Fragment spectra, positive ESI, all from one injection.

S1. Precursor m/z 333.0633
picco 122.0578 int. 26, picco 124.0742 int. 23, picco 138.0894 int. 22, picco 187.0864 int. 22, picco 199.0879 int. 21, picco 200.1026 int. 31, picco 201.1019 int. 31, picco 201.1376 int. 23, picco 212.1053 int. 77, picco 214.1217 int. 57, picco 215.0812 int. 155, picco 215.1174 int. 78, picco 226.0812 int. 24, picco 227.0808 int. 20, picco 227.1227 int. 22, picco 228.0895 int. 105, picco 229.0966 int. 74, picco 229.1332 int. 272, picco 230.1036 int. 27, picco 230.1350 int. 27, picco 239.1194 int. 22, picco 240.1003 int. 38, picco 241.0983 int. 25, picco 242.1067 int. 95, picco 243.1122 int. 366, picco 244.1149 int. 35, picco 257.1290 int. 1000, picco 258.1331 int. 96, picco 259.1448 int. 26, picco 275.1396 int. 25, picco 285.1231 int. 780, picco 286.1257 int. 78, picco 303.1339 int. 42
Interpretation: Ion formula C12H14N4NaO4S+; adduct and structure open. This ion alone may not settle the call. Much of the strong signal is not assigned to this ion. tR 236 s.

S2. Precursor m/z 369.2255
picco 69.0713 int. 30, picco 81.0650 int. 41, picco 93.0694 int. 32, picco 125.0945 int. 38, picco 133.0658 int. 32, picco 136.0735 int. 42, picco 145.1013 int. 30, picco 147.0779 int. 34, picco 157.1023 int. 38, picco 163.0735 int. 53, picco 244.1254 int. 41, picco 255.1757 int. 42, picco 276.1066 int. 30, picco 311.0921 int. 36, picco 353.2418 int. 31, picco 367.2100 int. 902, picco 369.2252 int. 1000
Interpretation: Best ion formula, uncertain: C18H34NaO6+. A better scan would help confirm this. tR 236 s.

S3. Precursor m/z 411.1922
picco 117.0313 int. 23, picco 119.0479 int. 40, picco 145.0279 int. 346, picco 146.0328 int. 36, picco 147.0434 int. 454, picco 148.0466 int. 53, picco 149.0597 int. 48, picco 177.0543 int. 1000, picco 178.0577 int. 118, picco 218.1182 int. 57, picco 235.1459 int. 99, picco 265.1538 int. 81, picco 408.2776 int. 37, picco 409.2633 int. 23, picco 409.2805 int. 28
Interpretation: [M+H]+ of C23H26N2O5, probably COc1cc(C=CC(=O)NCCCCNC(=O)C=Cc2ccc(O)cc2)ccc1O. Class: Cinnamic acids and derivatives. tR 237 s.
Chance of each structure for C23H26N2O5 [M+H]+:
- COc1cc(C=CC(=O)NCCCCNC(=O)C=Cc2ccc(O)cc2)ccc1O (0.72)
- Coumaroyl feruloylputrescine, COc1cc(C=CC(=O)N(CCCCN)C(=O)C=Cc2ccc(O)cc2)ccc1O (0.04)
- none of these (0.24)
Fragment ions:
- 145.0279 C9H5O2+
- 147.0434 C9H7O2+ coumaroyl acylium
- 149.0597 C9H9O2+
- 177.0543 C10H9O3+ feruloyl acylium
- 218.1182 C13H16NO2+ from *CCCCNC(=O)C=Cc1ccc(O)cc1
- 265.1538 C14H21N2O3+ (loss of C9H6O2)

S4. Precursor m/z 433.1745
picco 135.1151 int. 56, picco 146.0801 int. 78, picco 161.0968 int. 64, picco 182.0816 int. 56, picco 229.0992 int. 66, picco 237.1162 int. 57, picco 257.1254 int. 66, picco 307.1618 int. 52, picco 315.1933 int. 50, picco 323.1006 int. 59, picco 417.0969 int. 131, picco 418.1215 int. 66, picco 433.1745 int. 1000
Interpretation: Ion formula C23H26N2NaO5+; adduct and structure open. Class: Cinnamic acids and derivatives. This ion alone may not settle the call. tR 237 s.
Fragment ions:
- 146.0801 C6H12NO3+
- 161.0968 C11H13O+
- 182.0816 C9H12NO3+
- 433.1745 C23H26N2NaO5+ (precursor)

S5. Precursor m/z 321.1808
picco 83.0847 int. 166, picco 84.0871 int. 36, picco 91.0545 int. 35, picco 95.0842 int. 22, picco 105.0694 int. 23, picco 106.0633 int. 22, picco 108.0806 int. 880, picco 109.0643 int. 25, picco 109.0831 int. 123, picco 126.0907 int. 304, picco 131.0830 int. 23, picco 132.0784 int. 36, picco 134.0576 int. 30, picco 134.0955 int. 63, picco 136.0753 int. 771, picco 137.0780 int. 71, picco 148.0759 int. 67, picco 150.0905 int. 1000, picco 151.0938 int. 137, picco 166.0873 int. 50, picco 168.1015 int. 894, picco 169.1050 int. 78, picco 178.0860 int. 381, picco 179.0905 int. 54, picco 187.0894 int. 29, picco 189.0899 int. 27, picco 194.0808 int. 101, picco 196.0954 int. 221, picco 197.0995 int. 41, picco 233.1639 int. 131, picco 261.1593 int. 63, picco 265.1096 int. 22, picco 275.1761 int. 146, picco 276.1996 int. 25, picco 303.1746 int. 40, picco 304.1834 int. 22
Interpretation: Ion C17H25N2O4+, likely [M+H]+ of C17H24N2O4; structure open. tR 238 s.
Fragment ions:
- 83.0847 C6H11+
- 108.0806 C7H10N+
- 126.0907 C7H12NO+ (loss of C10H13NO3)
- 134.0955 C9H12N+ (loss of C8H13NO4)
- 136.0753 C8H10NO+ (loss of C9H15NO3)
- 148.0759 C9H10NO+ (loss of C8H15NO3)
- 150.0905 C9H12NO+ (loss of C8H13NO3)
- 166.0873 C9H12NO2+ (loss of C8H13NO2)
- 168.1015 C9H14NO2+ (loss of C8H11NO2)
- 178.0860 C10H12NO2+ (loss of C7H13NO2)
- 194.0808 C10H12NO3+ (loss of C7H13NO)
- 196.0954 C10H14NO3+ (loss of C7H11NO)
- 233.1639 C14H21N2O+ (loss of C3H4O3)
- 261.1593 C15H21N2O2+ (loss of C2H4O2)
- 275.1761 C16H23N2O2+ (loss of CH2O2)

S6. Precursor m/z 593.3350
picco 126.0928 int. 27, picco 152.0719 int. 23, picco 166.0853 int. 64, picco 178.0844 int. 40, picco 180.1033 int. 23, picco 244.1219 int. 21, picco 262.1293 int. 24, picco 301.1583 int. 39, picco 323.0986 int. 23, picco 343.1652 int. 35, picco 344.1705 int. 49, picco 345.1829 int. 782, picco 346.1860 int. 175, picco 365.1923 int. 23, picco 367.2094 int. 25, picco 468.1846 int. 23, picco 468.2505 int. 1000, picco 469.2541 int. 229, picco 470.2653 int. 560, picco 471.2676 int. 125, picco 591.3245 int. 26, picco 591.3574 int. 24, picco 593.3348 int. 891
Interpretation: Tentatively Urobilinogen, CCC1=C(C)C(Cc2[nH]c(Cc3[nH]c(CC4NC(=O)C(C)=C4CC)c(C)c3CCC(=O)O)c(CCC(=O)O)c2C)NC1=O (C33H44N4O6, [M+H]+). Class: Tetrapyrroles and derivatives. tR 248 s.
Chance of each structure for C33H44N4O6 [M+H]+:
- Urobilinogen, CCC1=C(C)C(Cc2[nH]c(Cc3[nH]c(CC4NC(=O)C(C)=C4CC)c(C)c3CCC(=O)O)c(CCC(=O)O)c2C)NC1=O (0.58)
- CCC=C(C)C(Cc1[nH]c(C=C2N=C(CC3NC(=O)C(C)=C3CC)C(C)=C2CCC(=O)O)c(CCC(=O)O)c1C)NC=O (0.04)
- CCC1=C(C)C(Cc2[nH]c(Cc3[nH]c(CC4NC(=O)C(CC)=C4C)c(C)c3CCC(=O)O)c(CCC(=O)O)c2C)NC1=O (0.04)
- none of these (0.34)
Fragment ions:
- 166.0853 C9H12NO2+
- 593.3348 C33H45N4O6+ (precursor)

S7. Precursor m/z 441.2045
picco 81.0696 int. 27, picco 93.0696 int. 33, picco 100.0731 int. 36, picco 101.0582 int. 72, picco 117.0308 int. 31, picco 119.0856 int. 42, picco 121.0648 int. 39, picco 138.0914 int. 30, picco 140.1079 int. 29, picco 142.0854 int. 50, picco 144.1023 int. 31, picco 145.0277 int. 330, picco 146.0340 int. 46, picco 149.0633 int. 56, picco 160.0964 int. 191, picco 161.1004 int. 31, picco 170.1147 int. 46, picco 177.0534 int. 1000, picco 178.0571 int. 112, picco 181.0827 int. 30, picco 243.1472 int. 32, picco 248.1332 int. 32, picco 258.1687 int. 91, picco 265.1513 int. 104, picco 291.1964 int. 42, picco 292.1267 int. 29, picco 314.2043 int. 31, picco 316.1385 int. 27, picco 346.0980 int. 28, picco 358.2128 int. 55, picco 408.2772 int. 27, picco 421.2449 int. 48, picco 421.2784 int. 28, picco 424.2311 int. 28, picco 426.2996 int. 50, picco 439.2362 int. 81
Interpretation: Tentatively Diferuloyl putrescine, COc1cc(C=CC(=O)NCCCCNC(=O)C=Cc2ccc(O)c(OC)c2)ccc1O (C24H28N2O6, [M+H]+). tR 248 s.
Chance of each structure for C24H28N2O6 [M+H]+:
- Diferuloyl putrescine, COc1cc(C=CC(=O)NCCCCNC(=O)C=Cc2ccc(O)c(OC)c2)ccc1O (0.55)
- COc1cc(C=CC(=O)N(CCCCN)C(=O)C=Cc2ccc(O)c(OC)c2)ccc1O (0.06)
- none of these (0.39)
Fragment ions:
- 101.0582 C5H9O2+
- 119.0856 C9H11+
- 142.0854 C7H12NO2+
- 145.0277 C9H5O2+
- 160.0964 C7H14NO3+
- 177.0534 C10H9O3+

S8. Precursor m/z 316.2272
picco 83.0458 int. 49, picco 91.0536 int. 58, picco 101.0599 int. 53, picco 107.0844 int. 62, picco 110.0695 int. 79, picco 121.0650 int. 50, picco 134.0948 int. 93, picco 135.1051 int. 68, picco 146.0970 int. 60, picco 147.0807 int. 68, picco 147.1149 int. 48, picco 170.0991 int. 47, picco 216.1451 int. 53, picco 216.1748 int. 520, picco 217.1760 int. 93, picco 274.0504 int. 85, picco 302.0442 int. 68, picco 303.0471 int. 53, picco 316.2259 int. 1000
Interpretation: Best ion formula, uncertain: C20H30NO2+. A better scan would help confirm this. tR 249 s.
Fragment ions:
- 91.0536 C7H7+
- 101.0599 C5H9O2+
- 107.0844 C8H11+
- 121.0650 C8H9O+ (loss of C12H21NO)
- 134.0948 C9H12N+ (loss of C11H18O2)
- 146.0970 C10H12N+ (loss of C10H18O2)
- 147.0807 C10H11O+ (loss of C10H19NO)
- 147.1149 C11H15+ (loss of C9H15NO2)
- 216.1748 C15H22N+ (loss of C5H8O2)
- 316.2259 C20H30NO2+ (precursor)

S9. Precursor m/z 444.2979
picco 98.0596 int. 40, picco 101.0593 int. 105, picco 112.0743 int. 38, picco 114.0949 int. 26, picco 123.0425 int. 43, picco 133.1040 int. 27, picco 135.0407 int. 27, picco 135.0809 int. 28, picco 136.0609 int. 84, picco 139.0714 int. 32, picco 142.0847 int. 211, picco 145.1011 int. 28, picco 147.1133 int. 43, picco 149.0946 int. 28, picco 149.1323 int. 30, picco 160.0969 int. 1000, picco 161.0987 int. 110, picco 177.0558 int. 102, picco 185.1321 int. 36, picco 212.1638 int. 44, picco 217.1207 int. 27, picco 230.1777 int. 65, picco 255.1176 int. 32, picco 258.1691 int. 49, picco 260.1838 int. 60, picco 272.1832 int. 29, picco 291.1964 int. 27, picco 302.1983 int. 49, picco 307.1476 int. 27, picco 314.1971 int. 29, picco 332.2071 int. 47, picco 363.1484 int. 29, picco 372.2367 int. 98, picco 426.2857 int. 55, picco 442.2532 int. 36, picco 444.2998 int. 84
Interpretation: Best ion formula, uncertain: C23H42NO7+. A better scan would help confirm this. tR 251 s.
Fragment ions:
- 101.0593 C5H9O2+
- 123.0425 C7H7O2+
- 136.0609 C4H10NO4+
- 142.0847 C7H12NO2+
- 160.0969 C7H14NO3+
- 177.0558 C10H9O3+
- 212.1638 C12H22NO2+
- 258.1691 C13H24NO4+ (loss of C10H18O3)
- 260.1838 C13H26NO4+ (loss of C10H16O3)
- 302.1983 C15H28NO5+ (loss of C8H14O2)
- 332.2071 C16H30NO6+ (loss of C7H12O)
- 372.2367 C19H34NO6+ (loss of C4H8O)
- 426.2857 C23H40NO6+ (loss of H2O)

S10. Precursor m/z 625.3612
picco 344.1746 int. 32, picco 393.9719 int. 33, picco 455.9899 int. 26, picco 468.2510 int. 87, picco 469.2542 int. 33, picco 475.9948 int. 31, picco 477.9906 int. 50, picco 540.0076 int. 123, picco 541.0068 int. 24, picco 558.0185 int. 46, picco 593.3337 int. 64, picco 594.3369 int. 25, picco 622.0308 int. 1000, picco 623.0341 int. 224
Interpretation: Ion formula C34H49N4O7+; adduct and structure open. A better scan would help confirm this. Much of the strong signal is not assigned to this ion. tR 252 s.

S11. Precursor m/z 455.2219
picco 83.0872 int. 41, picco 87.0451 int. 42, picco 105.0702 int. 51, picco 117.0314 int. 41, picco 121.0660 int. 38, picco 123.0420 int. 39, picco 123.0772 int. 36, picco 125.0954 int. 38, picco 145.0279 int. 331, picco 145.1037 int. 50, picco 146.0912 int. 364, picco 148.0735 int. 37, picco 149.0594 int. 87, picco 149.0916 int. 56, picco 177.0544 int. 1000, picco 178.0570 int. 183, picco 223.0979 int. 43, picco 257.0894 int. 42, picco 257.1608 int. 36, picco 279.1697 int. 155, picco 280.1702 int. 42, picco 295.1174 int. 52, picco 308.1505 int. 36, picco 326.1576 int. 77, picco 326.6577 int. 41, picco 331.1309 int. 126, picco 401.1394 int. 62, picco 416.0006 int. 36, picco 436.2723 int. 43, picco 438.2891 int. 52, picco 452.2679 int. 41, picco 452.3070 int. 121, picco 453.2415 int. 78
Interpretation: Ion C25H31N2O6+, likely [M+H]+ of C25H30N2O6; structure open. Class: Cinnamic acids and derivatives. A better scan would help confirm this. tR 252 s.
Chance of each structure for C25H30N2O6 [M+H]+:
- COc1cc(C=CC(=O)NCCCCCNC(=O)C=Cc2ccc(O)c(OC)c2)ccc1O (in silico) (0.17)
- none of these (0.83)
Fragment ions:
- 87.0451 C4H7O2+
- 105.0702 C8H9+
- 117.0314 C8H5O+
- 145.0279 C9H5O2+
- 149.0594 C9H9O2+
- 149.0916 C5H13N2O3+
- 177.0544 C10H9O3+
- 257.0894 C14H13N2O3+ (loss of C11H18O3)
- 279.1697 C15H23N2O3+ (loss of C10H8O3)
- 295.1174 C15H19O6+ (loss of C10H12N2)
- 326.1576 C16H24NO6+ (loss of C9H7N)

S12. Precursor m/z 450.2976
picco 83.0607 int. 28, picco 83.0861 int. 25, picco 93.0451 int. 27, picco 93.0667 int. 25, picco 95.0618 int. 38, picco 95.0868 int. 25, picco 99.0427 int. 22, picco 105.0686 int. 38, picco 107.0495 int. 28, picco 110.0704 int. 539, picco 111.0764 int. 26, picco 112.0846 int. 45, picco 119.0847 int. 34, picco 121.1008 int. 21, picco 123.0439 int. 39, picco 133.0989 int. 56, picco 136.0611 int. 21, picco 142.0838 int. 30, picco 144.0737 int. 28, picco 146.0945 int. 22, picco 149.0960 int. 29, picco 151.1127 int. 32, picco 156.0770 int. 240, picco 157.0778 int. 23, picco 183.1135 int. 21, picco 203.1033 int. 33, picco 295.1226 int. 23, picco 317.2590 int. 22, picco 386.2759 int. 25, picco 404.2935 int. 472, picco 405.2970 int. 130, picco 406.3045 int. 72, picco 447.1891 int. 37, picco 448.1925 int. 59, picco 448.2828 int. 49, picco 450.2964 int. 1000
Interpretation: Best ion formula, uncertain: C24H40N3O5+. A better scan would help confirm this. tR 255 s.
Fragment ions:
- 83.0607 C4H7N2+
- 83.0861 C6H11+
- 93.0451 C5H5N2+
- 93.0667 C2H9N2O2+
- 95.0618 C5H7N2+
- 95.0868 C7H11+
- 99.0427 C5H7O2+
- 105.0686 C8H9+
- 107.0495 C7H7O+
- 110.0704 C5H8N3+
- 119.0847 C9H11+
- 123.0439 C7H7O2+
- 133.0989 C10H13+
- 146.0945 C10H12N+
- 149.0960 C10H13O+
- 151.1127 C10H15O+
- 156.0770 C6H10N3O2+
- 203.1033 C8H15N2O4+
- 317.2590 C20H33N2O+ (loss of C4H7NO4)
- 404.2935 C23H38N3O3+ (loss of CH2O2)
- 406.3045 C23H40N3O3+ (loss of CO2)
- 450.2964 C24H40N3O5+ (precursor)

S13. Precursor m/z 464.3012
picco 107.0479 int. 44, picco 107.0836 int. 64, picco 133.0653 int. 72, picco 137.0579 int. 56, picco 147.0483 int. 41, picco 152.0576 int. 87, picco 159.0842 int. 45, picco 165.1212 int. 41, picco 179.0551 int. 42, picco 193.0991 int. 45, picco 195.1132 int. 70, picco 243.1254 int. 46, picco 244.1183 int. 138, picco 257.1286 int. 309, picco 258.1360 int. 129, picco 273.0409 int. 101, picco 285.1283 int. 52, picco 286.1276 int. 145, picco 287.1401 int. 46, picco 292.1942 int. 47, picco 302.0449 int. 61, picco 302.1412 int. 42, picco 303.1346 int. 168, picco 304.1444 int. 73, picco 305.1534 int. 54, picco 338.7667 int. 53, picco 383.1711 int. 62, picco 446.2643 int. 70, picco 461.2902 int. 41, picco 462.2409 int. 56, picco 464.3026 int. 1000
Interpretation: Best ion formula, uncertain: C26H42NO6+. A better scan would help confirm this. tR 255 s.

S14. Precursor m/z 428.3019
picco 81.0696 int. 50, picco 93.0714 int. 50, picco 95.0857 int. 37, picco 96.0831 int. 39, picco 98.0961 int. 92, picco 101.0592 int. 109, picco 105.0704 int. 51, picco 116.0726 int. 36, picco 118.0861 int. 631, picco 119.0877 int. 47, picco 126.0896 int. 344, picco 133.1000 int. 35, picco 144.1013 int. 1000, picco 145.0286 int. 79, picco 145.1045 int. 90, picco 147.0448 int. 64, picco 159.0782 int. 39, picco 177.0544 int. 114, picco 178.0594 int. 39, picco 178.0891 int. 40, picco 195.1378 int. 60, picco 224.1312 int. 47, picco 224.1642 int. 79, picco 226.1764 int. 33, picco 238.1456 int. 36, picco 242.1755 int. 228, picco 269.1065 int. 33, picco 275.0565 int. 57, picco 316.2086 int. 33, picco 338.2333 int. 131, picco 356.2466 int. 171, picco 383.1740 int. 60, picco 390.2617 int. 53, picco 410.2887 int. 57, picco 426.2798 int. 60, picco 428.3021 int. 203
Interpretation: Best ion formula, uncertain: C23H42NO6+. tR 258 s.
Fragment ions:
- 81.0696 C6H9+
- 93.0714 C7H9+
- 98.0961 C6H12N+
- 101.0592 C5H9O2+
- 105.0704 C8H9+
- 118.0861 C5H12NO2+
- 126.0896 C7H12NO+
- 144.1013 C7H14NO2+
- 145.0286 C9H5O2+
- 147.0448 C9H7O2+
- 177.0544 C10H9O3+
- 195.1378 C12H19O2+
- 224.1642 C13H22NO2+
- 242.1755 C13H24NO3+ (loss of C10H18O3)
- 338.2333 C19H32NO4+ (loss of C4H10O2)
- 410.2887 C23H40NO5+ (loss of H2O)
- 428.3021 C23H42NO6+ (precursor)

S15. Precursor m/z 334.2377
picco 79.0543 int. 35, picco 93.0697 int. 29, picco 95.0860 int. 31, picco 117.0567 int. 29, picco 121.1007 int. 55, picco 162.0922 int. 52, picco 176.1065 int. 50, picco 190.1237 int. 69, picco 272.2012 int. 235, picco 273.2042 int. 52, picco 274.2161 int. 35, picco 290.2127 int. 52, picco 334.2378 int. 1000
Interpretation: Ion C20H32NO3+, likely [M+H]+ of C20H31NO3; structure open. tR 259 s.
Fragment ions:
- 79.0543 C6H7+
- 93.0697 C7H9+
- 95.0860 C7H11+
- 121.1007 C9H13+
- 162.0922 C10H12NO+ (loss of C10H20O2)
- 176.1065 C11H14NO+ (loss of C9H18O2)
- 190.1237 C12H16NO+ (loss of C8H16O2)
- 272.2012 C18H26NO+ (loss of C2H6O2)
- 274.2161 C18H28NO+ (loss of C2H4O2)
- 290.2127 C18H28NO2+ (loss of C2H4O)
- 334.2378 C20H32NO3+ (precursor)

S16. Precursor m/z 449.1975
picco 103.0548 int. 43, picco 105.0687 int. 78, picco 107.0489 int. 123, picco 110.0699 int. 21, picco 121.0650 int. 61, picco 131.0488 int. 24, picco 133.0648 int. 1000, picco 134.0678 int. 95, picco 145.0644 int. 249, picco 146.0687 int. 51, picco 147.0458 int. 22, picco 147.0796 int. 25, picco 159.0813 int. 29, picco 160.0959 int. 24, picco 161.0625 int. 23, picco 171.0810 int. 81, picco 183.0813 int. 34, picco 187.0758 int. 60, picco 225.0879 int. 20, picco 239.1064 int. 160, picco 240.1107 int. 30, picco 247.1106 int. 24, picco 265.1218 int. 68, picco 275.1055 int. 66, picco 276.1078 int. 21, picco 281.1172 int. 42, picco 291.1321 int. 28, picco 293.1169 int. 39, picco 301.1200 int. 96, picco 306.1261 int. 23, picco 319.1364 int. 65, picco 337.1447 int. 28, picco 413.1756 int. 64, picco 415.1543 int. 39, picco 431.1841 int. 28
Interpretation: Ion C27H29O6+, likely [M+H]+ of C27H28O6; structure open. tR 264 s.
Fragment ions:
- 103.0548 C8H7+
- 105.0687 C8H9+
- 107.0489 C7H7O+
- 121.0650 C8H9O+
- 133.0648 C9H9O+
- 145.0644 C10H9O+
- 171.0810 C12H11O+
- 187.0758 C12H11O2+
- 239.1064 C16H15O2+
- 265.1218 C18H17O2+ (loss of C9H12O4)
- 275.1055 C19H15O2+ (loss of C8H14O4)
- 281.1172 C18H17O3+ (loss of C9H12O3)
- 301.1200 C21H17O2+ (loss of C6H12O4)
- 413.1756 C27H25O4+ (loss of 2 H2O)

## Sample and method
Sample origin: Ceratotherium simum simum
Acquired on: maXis
Preparation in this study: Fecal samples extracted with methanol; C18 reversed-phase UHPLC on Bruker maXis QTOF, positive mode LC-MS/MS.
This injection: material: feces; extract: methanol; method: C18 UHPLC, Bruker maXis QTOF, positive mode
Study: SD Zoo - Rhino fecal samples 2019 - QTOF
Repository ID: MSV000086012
